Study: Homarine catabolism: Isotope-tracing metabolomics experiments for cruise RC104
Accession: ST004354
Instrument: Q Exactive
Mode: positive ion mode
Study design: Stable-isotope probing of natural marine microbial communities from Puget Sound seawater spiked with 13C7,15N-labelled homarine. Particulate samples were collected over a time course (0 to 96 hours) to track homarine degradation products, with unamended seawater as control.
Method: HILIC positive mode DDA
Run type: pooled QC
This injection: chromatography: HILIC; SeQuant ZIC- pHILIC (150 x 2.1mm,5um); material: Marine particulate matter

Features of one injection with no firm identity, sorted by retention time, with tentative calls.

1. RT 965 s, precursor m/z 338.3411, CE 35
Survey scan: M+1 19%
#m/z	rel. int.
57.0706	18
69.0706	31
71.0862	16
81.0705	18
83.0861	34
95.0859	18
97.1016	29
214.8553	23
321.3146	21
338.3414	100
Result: Likely the lipid FA 22:1 amide (C22H43NO, [M+H]+).

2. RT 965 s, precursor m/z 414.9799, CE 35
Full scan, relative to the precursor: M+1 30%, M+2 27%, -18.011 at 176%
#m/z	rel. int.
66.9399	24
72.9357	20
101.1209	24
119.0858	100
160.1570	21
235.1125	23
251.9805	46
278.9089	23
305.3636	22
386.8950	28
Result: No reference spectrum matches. Formula candidates: C14H13BrClN4O4+ (score 0.13, explains 39%). By mass alone: 119.0858 C9H11+.

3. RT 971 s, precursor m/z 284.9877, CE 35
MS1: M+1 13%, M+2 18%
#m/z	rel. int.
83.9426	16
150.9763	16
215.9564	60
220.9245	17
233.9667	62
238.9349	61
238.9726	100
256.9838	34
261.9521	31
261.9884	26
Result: Reads as inorganic or metal-containing ion.

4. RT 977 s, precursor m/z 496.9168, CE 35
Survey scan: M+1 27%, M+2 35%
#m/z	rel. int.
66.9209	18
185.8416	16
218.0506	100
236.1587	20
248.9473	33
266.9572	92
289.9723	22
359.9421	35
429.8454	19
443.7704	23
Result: Reads as inorganic or metal-containing ion.

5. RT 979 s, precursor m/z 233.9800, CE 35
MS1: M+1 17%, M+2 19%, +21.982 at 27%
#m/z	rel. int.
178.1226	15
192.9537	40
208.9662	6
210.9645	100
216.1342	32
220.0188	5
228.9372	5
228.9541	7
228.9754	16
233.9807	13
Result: Reads as inorganic or metal-containing ion.

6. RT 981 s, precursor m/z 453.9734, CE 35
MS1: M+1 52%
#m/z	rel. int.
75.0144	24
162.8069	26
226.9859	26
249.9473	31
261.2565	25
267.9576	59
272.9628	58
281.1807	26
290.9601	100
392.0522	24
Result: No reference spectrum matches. Formula: undetermined.

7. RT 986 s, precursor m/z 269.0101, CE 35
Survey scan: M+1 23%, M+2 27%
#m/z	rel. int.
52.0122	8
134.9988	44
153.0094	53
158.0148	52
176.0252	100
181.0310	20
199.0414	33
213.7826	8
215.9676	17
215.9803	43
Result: Reads as metal adduct ion.

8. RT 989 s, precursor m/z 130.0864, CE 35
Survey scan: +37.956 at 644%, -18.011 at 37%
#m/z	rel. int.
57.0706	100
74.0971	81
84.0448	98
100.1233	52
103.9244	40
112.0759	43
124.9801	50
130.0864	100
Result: Likely formula C6H11NO2 ([M+H]+, ion C6H12NO2+).

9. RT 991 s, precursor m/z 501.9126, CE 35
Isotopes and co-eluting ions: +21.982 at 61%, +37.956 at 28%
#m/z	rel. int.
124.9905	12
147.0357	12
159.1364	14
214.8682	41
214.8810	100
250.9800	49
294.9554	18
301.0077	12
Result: Reads as inorganic or metal-containing ion.

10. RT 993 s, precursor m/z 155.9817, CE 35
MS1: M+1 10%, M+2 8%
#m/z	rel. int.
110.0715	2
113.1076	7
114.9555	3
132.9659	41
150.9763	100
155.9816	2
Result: Reads as inorganic or metal-containing ion.

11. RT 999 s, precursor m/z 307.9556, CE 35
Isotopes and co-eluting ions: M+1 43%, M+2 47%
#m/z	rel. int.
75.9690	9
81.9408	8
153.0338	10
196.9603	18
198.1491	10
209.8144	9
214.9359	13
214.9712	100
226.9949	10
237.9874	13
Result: Reads as inorganic or metal-containing ion.

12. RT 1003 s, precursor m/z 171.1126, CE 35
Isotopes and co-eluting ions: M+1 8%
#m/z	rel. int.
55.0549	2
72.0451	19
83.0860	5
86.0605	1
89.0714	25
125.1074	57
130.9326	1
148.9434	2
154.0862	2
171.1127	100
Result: Likely formula C8H14N2O2 ([M+H]+, ion C8H15N2O2+). Likely class: Carboxylic acids and derivatives.

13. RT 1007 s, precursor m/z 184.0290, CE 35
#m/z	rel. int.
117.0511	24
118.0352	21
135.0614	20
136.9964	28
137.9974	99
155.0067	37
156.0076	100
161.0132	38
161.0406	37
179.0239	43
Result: Reads as iron adduct ion (FeC6H12N2O+). The spectrum may be mixed.

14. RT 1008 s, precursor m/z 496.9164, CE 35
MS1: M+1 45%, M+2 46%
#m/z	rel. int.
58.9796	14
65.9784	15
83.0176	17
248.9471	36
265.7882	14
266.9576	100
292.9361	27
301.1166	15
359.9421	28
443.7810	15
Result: Reads as inorganic or metal-containing ion.

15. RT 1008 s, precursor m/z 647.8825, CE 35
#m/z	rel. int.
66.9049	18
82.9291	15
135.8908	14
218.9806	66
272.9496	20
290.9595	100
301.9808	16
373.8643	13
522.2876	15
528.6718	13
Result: Reads as inorganic or metal-containing ion.

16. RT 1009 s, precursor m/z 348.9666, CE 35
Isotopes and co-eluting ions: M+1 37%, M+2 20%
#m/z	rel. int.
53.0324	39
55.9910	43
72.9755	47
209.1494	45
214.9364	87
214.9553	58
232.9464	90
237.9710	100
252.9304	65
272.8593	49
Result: Reads as inorganic or metal-containing ion.

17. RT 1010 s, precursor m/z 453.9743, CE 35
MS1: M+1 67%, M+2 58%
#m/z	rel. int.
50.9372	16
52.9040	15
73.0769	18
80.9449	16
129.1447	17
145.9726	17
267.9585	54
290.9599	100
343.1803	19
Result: Reads as inorganic or metal-containing ion.

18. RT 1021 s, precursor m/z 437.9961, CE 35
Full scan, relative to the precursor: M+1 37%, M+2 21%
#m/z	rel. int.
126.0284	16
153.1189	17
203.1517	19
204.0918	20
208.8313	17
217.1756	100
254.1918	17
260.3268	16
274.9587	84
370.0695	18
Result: Reads as inorganic or metal-containing ion. This scan alone may not settle the call.

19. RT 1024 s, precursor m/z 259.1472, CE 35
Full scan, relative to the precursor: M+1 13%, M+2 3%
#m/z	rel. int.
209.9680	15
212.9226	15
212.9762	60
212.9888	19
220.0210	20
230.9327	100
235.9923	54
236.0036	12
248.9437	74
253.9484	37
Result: Reads as inorganic or metal-containing ion.

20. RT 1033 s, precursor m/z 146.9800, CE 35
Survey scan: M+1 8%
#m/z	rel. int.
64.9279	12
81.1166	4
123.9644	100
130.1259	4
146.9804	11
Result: Reads as inorganic or metal-containing ion.

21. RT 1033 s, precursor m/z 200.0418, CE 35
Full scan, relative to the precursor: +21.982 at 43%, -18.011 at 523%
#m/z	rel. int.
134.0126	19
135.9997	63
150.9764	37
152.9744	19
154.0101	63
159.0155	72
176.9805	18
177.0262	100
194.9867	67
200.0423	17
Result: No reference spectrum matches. Formula: undetermined.

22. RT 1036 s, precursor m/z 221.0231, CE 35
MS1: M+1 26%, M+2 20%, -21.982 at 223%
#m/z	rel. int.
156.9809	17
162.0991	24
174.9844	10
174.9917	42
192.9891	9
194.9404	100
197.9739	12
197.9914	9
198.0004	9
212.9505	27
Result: Reads as inorganic or metal-containing ion.

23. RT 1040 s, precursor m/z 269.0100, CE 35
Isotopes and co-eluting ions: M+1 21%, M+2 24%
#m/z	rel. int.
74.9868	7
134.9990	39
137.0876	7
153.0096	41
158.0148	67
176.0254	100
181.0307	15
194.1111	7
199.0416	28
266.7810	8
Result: Reads as metal adduct ion.

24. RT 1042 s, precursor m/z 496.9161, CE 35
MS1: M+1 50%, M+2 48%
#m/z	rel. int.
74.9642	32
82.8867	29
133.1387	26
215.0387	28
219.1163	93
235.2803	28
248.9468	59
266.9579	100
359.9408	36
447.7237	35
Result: Reads as inorganic or metal-containing ion.

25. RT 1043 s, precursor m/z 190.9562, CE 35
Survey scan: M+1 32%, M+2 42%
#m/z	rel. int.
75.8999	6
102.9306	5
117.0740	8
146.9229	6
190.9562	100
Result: Reads as inorganic or metal-containing ion.

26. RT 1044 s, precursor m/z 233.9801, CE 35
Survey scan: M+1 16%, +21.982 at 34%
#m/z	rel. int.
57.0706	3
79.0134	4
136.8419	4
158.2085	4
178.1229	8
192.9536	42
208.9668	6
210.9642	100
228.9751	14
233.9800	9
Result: Reads as inorganic or metal-containing ion.

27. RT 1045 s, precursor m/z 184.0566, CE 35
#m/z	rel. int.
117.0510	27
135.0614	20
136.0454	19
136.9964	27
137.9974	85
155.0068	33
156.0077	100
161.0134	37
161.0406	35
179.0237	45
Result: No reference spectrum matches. Formula: undetermined. The spectrum may be mixed.

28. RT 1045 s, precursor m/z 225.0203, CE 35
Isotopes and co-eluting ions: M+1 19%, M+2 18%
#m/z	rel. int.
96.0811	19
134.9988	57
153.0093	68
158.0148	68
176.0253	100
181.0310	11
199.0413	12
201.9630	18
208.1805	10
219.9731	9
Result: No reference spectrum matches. Formula: undetermined. Mass differences fit CO2 to 181.0310.

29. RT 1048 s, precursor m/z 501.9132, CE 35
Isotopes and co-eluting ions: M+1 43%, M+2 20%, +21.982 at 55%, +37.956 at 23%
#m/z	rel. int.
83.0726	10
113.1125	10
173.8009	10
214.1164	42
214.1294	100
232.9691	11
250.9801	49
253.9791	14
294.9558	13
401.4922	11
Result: Reads as inorganic or metal-containing ion. This scan alone may not settle the call.

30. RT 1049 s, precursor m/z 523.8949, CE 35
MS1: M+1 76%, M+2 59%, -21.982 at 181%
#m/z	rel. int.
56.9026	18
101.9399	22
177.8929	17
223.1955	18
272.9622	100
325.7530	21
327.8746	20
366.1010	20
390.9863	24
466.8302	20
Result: Reads as inorganic or metal-containing ion.

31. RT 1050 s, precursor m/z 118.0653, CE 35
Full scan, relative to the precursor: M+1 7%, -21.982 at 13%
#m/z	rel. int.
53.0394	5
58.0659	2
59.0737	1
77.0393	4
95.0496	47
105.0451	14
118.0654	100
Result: Tentative composition C8H8N+.

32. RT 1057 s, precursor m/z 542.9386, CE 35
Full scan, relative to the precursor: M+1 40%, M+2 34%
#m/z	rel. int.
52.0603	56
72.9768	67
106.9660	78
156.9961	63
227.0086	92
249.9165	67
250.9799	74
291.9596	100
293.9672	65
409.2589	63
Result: Reads as inorganic or metal-containing ion.

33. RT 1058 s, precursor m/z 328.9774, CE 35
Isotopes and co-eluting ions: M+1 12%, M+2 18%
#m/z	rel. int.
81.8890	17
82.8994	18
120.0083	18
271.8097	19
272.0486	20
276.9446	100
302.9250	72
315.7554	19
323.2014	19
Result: Reads as inorganic or metal-containing ion.

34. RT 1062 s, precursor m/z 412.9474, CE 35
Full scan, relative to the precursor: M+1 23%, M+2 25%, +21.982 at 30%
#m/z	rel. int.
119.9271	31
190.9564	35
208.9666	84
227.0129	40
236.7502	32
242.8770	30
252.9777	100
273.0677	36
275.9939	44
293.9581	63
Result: Reads as inorganic or metal-containing ion.
